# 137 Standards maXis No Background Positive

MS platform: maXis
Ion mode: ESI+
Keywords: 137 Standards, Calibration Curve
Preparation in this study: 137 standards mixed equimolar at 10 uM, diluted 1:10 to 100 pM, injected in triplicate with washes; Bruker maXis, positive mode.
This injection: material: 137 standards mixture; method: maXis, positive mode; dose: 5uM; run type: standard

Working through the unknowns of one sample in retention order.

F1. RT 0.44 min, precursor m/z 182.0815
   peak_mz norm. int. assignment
   91.0541        100 C7H7+ (loss of C2H5NO3)
  119.0486         82 C8H7O+ (loss of CH5NO2)
  123.0435         73 C7H7O2+ (loss of C2H5NO)
  134.9186         61
  136.0760         54 C8H10NO+ (loss of CH2O2)
  107.0487         42 C7H7O+ (loss of C2H5NO2)
   95.0486         32 C6H7O+ (loss of C3H5NO2)
  123.9903         29
  116.9085         29
  101.0023         23
  152.9306         23
  137.0787         15
  115.9765         14
  102.9986         14
  168.9634         13
  109.0656         12
  124.0501         11
  167.9529         10
   92.0574         10
  117.9717         10
  116.9803         10
  136.9237          9
  114.9859          8
  147.0418          8
  117.0624          7
  121.0633          7
  114.9133          6
  122.9925          6
  118.0665          6
   96.0526          6
  135.0676          6
  153.9560          6
  170.9389          6
  150.9498          5
  118.9340          5
  119.0860          5
Result: Likely formula C9H11NO3 ([M+H]+, ion C9H12NO3+). Estimated probability 0.76.
Structure candidates for C9H11NO3 [M+H]+, most likely first: Tyrosine, NC(Cc1ccc(O)cc1)C(=O)O (26%); 3-Hydroxyphenylalanine, NC(Cc1cccc(O)c1)C(=O)O (6%); o-Tyrosine, NC(Cc1ccccc1O)C(=O)O (4%); not listed (64%)

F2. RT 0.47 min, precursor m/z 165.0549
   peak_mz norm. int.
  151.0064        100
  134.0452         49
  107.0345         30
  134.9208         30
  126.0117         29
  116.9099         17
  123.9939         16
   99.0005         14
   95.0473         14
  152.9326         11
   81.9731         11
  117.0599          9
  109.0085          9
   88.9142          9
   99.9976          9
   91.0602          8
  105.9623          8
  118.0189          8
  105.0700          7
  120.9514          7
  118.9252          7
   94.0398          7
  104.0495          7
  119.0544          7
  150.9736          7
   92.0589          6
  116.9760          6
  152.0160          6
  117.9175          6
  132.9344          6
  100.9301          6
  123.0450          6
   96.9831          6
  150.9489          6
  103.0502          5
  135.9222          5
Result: Tentative composition C9H9O3+. This scan alone may not settle the call. Much of the strong signal is not assigned to this ion.

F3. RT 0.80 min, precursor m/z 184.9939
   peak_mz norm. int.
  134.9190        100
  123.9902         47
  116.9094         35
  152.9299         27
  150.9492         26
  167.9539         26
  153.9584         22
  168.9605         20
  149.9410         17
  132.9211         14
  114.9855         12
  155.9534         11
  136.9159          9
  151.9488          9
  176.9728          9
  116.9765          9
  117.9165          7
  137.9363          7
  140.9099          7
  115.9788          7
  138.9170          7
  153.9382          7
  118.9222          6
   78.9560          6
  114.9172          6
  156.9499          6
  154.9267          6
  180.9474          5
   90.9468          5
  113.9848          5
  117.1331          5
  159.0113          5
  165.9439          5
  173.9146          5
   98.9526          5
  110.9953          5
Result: Reads as inorganic or metal-containing ion. Estimated probability 0.80.

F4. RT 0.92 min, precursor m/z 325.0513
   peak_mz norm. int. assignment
  162.0214        100 C5H8NO3S+ (*SCC(NC(C)=O)C(=O)O)
  116.0153         47 C4H6NOS+
  122.0258         31 C3H8NO2S+
  120.0107         21 C3H6NO2S+
  120.9936         19
  170.9153         19
  188.9211         17
  168.9170         16
  164.0349         16
  163.0291         11
  186.9258          9
  131.9946          9
  164.0144          8
  146.0258          8 C5H8NO2S+ (loss of C5H9NO4S)
  178.0028          8
  204.9333          8
   84.0451          6  C4H6NO+
  128.9422          6
  112.0409          6
  237.0404          6
  131.0547          5
  136.9737          5
  204.9631          5
  169.9207          5
   88.9497          5
  118.0340          5
   86.0065          5  C3H4NS+
   80.9450          5
  151.9841          5
  170.8583          5
  245.9331          5
  152.9841          4 C3H5O5S+ (loss of C7H12N2OS)
  147.0255          4 C9H7S+ (loss of CH10N2O6S)
  208.8549          4
  184.9269          4
  119.0318          4
Result: Likely N,N'-Diacetyl-L-cystine, CC(=O)NC(CSSCC(NC(C)=O)C(=O)O)C(=O)O (C10H16N2O6S2, [M+H]+). Likely class: Carboxylic acids and derivatives. Estimated probability 0.85.
Structure candidates for C10H16N2O6S2 [M+H]+, most likely first: N,N'-Diacetyl-L-cystine, CC(=O)NC(CSSCC(NC(C)=O)C(=O)O)C(=O)O (85%); not listed (15%)

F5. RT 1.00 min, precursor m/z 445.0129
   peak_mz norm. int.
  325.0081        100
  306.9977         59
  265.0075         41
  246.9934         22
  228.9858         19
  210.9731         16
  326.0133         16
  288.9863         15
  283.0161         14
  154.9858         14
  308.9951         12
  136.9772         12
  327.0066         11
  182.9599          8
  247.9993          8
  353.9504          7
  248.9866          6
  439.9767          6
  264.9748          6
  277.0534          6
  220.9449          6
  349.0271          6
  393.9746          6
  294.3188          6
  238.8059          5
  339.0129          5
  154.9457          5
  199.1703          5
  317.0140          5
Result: Ranked ion formulas (unconfirmed): C13H18ClN2O9S2+ 0.09. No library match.

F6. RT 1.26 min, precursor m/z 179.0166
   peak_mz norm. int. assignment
  101.0027        100 C2H6NaOS+ (loss of C2H6OS)
  118.0025         10
  116.0065         10
  117.0031          9
  102.9971          7
  156.9763          7
  159.0055          6
   90.9823          6
  103.0521          5
  109.9861          5
  109.0084          5
  129.0054          5
  131.9757          5
  107.9916          5
  108.9897          5
  138.9698          5
  100.9380          4
  100.9800          4
  122.9633          4
  126.0023          4
  120.9939          4
  134.9798          4
Result: Tentative composition C4H12NaO2S2+. Another ion of the same compound would help confirm this. Estimated probability 0.82.

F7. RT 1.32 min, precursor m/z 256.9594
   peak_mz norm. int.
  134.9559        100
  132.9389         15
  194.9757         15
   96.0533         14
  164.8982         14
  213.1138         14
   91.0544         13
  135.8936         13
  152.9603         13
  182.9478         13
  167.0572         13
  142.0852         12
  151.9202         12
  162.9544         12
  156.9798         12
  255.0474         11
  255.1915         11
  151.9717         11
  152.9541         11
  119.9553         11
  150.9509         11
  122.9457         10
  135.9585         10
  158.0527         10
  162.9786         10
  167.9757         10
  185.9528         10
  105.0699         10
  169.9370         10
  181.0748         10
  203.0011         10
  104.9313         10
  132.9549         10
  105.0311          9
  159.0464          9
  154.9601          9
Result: Reads as inorganic or metal-containing ion. Estimated probability 0.65.

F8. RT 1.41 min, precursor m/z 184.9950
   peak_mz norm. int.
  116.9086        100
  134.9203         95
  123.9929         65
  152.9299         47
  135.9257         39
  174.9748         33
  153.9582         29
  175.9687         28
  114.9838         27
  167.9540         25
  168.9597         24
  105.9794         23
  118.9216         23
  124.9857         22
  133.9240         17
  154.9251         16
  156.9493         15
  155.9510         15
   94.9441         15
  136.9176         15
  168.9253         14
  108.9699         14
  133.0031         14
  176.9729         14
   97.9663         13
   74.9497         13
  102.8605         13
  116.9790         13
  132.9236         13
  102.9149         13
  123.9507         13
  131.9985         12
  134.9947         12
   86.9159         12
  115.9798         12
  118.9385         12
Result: Reads as inorganic or metal-containing ion. Estimated probability 0.65.

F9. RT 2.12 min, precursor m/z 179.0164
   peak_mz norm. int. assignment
  101.0030        100 C2H6NaOS+ (loss of C2H6OS)
  102.0050         11
  126.0051          9
   91.0564          6 C4H11S+ (loss of HNaO2S)
   80.9504          6
  117.0007          6
  142.9778          5
  110.9807          5
  100.9082          5
  116.0020          5
  125.0110          5
  127.0038          4
  118.0016          4
Result: Tentative composition C4H12NaO2S2+. Another ion of the same compound would help confirm this. Estimated probability 0.76.

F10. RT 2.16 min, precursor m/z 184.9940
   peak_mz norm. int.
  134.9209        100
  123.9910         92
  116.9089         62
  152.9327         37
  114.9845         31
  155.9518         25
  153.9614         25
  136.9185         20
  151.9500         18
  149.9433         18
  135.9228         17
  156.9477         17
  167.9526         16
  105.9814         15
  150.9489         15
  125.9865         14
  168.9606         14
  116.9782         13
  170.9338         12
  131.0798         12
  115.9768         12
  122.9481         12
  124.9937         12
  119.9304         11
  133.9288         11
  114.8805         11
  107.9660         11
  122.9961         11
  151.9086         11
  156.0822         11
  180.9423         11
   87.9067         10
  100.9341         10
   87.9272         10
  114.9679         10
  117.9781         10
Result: Reads as inorganic or metal-containing ion. Estimated probability 0.80.

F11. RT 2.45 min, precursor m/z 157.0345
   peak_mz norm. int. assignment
   79.0210        100 C2H7OS+ (loss of C2H6OS)
  116.0025          9
  116.9998          5
   80.0220          5
  106.9695          4
   89.9802          4
Result: Composition C4H13O2S2+; not identified further. This scan alone may not settle the call. Estimated probability 0.93.

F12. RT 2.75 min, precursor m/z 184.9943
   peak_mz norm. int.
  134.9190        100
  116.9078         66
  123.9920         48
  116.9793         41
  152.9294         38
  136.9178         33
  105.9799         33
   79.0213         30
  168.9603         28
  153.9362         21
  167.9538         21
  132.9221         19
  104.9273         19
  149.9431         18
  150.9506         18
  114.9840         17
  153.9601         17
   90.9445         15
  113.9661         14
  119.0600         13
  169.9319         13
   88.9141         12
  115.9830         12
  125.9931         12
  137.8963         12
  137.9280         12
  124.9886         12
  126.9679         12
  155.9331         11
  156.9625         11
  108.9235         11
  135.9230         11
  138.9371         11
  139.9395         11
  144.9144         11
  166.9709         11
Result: Reads as inorganic or metal-containing ion. Estimated probability 0.80.

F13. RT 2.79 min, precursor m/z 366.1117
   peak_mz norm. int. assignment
  160.0426        100 C6H10NO2S+
  114.0369         82  C5H8NS+
  162.0424         21 C8H6N2O2+•
  175.0692         18
  204.0667         16 C14H8N2+•
  225.0740         15
  207.0743         14
  234.9872         14
  210.0604         13
  118.8930         12
  213.0691         12 C9H13N2O2S+ (loss of C7H7NO3)
  257.1185         12
  264.0776         12 C15H10N3O2+ (loss of CH10O3S)
  142.0355         11
  224.0614         11 C10H12N2O2S+•
  116.0703         11 C5H10NO2+
  197.0632         11 C10H13O2S+ (loss of C6H7N3O3)
  285.0348         11
  242.9028         11
  113.0323         10
  126.9679         10
  200.0634         10
  178.0524         10 C6H12NO3S+ (loss of C10H8N2O2)
  275.0352         10
  230.8671         10
  234.0771          9
  269.0742          9 C15H13N2OS+ (loss of CH7NO4)
  192.9685          9
  218.8665          9
  243.0184          9
  246.0890          9 C9H16N3O3S+ (loss of C7H4O2)
  195.0563          9
  220.0654          9
  177.9649          8
  134.0580          8
  286.2241          8
Result: Likely formula C16H19N3O5S ([M+H]+, ion C16H20N3O5S+). Estimated probability 0.90.
Structure candidates for C16H19N3O5S [M+H]+, most likely first: Amoxicillin, CC1(C)SC2C(NC(=O)C(N)c3ccc(O)cc3)C(=O)N2C1C(=O)O (10%); CC1(C)SC2C(NC(=O)C(N)c3ccccc3O)C(=O)N2C1C(=O)O (5%); CC1(C)SC2C(NC(=O)C(N)c3cccc(O)c3)C(=O)N2C1C(=O)O (4%); not listed (81%)

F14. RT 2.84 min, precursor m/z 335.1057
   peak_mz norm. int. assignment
  335.1056        100 C16H19N2O4S+ (precursor)
  289.0996         76 C15H17N2O2S+ (loss of CH2O2)
  159.0926         34
  128.0515         30
  160.0425         22 C6H10NO2S+ (loss of C10H9NO2)
  173.0500         18
  176.0698         18 C10H10NO2+ (loss of C6H9NO2S)
   91.0538         17    C7H7+
  134.9558         14
  114.0380         11
  126.0363         11  C6H8NS+
  243.0923         10
  290.1014         10
  160.0940          9
  101.9476          9
  245.1105          7 C14H17N2S+ (loss of C2H2O4)
  190.0569          7
  244.0990          6
  179.9594          6
  215.9858          6
  178.9443          6
  203.0821          6 C11H11N2O2+ (loss of C5H8O2S)
  154.0337          5
  261.0828          5
  127.0451          5
  196.9198          5
  148.0783          5 C6H14NOS+ (loss of C10H5NO3)
  200.0352          5
  113.0257          5
  281.0747          5 C16H13N2OS+ (loss of 3 H2O)
  142.0318          4 C6H8NOS+ (loss of C10H11NO3)
  130.0658          4
  175.0753          4 C11H11O2+ (loss of C5H8N2O2S)
  116.0018          4
  152.9651          4
  191.0638          4 C10H11N2S+ (loss of C6H8O4)
Result: Likely Penicillin G, CC1(C)SC2C(NC(=O)Cc3ccccc3)C(=O)N2C1C(=O)O or a close isomer (C16H18N2O4S, [M+H]+). This scan alone may not settle the call. Estimated probability 0.83.
Structure candidates for C16H18N2O4S [M+H]+, most likely first: Penicillin G, CC1(C)SC2C(NC(=O)Cc3ccccc3)C(=O)N2C1C(=O)O (43%); benzylpenillic acid, CC1(C)SC2C(C(=O)O)N=C(Cc3ccccc3)N2C1C(=O)O (27%); benzylpenicillenic acid, CC(C)(S)C(NC=C1N=C(Cc2ccccc2)OC1=O)C(=O)O (9%); CC1(C)SC(C2N=C(Cc3ccccc3)OC2=O)NC1C(=O)O (3%); not listed (18%)

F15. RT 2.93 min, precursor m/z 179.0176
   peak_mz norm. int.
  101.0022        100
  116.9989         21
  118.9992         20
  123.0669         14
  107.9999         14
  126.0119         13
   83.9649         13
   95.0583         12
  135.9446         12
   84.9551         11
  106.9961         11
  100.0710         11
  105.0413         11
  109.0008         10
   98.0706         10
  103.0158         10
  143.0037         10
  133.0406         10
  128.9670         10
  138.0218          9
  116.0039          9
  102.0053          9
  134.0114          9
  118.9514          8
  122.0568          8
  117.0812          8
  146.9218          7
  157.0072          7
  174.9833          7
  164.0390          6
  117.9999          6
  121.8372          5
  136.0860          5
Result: Tentative composition C4H12NaO2S2+. Another ion of the same compound would help confirm this.

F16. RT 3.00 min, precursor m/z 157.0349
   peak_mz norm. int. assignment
   79.0208        100 C2H7OS+ (loss of C2H6OS)
   80.0225         10
  116.0056          9
   98.9843          7
  117.0018          7
   78.9930          6
  125.0117          6
   56.0070          6
   81.0180          5
  118.9992          5
  107.0012          5
  118.9493          5
  117.9994          5
   70.0358          5
   97.9939          5
   46.9307          4
  134.9798          4
Result: Tentative composition C4H13O2S2+. This spectrum alone may not be enough to confirm it. Estimated probability 0.83.
